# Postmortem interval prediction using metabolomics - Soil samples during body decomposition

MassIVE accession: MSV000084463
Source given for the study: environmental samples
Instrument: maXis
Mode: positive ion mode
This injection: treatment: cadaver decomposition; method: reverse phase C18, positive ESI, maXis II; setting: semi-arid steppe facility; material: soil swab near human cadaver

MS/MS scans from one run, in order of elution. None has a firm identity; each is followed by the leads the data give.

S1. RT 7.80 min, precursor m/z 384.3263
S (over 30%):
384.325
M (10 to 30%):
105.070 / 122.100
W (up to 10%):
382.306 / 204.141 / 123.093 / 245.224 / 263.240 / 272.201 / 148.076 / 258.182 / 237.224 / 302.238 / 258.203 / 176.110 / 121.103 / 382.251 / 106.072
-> The ion is C26H42NO+.

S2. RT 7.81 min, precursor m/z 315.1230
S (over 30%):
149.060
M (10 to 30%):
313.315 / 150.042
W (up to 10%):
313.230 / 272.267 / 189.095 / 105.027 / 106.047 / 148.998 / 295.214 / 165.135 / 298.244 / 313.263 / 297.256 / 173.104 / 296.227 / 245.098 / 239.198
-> Likely Diethylene glycol dibenzoate, O=C(OCCOCCOC(=O)c1ccccc1)c1ccccc1 (C18H18O5, [M+H]+). A better scan would help confirm this. Estimated probability 0.76.
Structure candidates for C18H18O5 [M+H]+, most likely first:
  Diethylene glycol dibenzoate, O=C(OCCOCCOC(=O)c1ccccc1)c1ccccc1: 0.76
  none of these: 0.24
Assigned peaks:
  149.060 C9H9O2+ (*CCOC(=O)c1ccccc1)

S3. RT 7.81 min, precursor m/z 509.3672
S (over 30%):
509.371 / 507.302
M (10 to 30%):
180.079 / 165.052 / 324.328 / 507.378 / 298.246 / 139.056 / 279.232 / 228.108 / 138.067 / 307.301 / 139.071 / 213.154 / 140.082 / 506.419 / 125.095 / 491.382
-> No confident match or formula.

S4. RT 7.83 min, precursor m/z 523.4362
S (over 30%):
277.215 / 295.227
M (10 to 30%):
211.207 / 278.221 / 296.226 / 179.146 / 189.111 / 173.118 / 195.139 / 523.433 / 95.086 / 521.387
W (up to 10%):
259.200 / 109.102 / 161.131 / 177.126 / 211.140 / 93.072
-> Low-mass fragments fit 109.102 C8H13+, 95.086 C7H11+, 93.072 C7H9+.

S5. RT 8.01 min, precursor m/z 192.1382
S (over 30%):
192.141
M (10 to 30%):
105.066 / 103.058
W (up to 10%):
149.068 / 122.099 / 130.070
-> The ion is C12H18NO+.

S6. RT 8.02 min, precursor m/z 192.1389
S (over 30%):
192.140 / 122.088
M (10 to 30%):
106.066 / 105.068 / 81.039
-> The ion is C12H18NO+. A better scan would help confirm this.

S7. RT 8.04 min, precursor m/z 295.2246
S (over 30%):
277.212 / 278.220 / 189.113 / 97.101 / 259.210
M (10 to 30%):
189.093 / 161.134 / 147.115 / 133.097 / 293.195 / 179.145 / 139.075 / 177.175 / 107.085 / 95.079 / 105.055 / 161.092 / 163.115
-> Low-mass fragments fit 97.101 C7H13+.

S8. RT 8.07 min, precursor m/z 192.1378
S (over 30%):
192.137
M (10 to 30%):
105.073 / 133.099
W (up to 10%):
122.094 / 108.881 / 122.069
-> Ion formula probably C12H18NO+.

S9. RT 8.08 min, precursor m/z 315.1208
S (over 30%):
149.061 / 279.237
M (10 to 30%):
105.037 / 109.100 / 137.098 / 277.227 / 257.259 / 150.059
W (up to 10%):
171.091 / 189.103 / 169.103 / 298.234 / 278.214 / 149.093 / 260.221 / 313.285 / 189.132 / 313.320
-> Likely Diethylene glycol dibenzoate, O=C(OCCOCCOC(=O)c1ccccc1)c1ccccc1 (C18H18O5, [M+H]+). A better scan would help confirm this. Estimated probability 0.87.
Structure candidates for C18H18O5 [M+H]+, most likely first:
  Diethylene glycol dibenzoate, O=C(OCCOCCOC(=O)c1ccccc1)c1ccccc1: 0.87
  none of these: 0.13
Assigned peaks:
  109.100 C8H13+
  137.098 C9H13O+
  149.061 C9H9O2+ (*CCOC(=O)c1ccccc1)
  169.103 C13H13+

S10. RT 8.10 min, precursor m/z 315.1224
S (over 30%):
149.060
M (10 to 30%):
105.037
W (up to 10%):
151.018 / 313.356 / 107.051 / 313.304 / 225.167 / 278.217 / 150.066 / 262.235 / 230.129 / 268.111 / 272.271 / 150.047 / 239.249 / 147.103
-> Likely Diethylene glycol dibenzoate, O=C(OCCOCCOC(=O)c1ccccc1)c1ccccc1 (C18H18O5, [M+H]+). Estimated probability 0.83.
Structure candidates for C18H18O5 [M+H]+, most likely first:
  Diethylene glycol dibenzoate, O=C(OCCOCCOC(=O)c1ccccc1)c1ccccc1: 0.83
  none of these: 0.17
Assigned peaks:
  149.060 C9H9O2+ (*CCOC(=O)c1ccccc1)

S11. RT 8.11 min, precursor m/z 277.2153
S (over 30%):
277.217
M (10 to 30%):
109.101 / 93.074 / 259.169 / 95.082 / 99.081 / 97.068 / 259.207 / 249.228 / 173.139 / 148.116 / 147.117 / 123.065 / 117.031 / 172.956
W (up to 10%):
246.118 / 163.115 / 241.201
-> Ion formula probably C18H29O2+.

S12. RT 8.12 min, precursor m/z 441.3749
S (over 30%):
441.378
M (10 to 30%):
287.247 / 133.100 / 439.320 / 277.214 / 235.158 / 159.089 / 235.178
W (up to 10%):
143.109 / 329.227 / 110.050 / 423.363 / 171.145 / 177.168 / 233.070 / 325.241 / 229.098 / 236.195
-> Ion formula probably C30H49O2+. A better scan would help confirm this.

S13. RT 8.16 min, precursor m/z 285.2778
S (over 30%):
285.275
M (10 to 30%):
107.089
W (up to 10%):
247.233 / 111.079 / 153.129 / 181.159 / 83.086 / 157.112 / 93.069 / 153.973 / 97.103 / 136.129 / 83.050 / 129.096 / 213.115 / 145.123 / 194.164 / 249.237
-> Ion formula probably C18H37O2+. A better scan would help confirm this.

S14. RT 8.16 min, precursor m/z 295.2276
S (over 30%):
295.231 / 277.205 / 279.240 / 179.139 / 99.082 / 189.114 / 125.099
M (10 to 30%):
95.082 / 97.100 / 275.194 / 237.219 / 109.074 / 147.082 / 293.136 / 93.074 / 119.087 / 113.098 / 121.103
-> Low-mass fragments fit 121.103 C9H13+, 113.098 C7H13O+, 97.100 C7H13+.

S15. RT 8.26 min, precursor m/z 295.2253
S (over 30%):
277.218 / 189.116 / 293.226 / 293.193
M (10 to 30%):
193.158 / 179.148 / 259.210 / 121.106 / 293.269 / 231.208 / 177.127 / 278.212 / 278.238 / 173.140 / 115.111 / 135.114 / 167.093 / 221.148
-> Losses from the precursor: CH2O2 + H2O to 231.208.
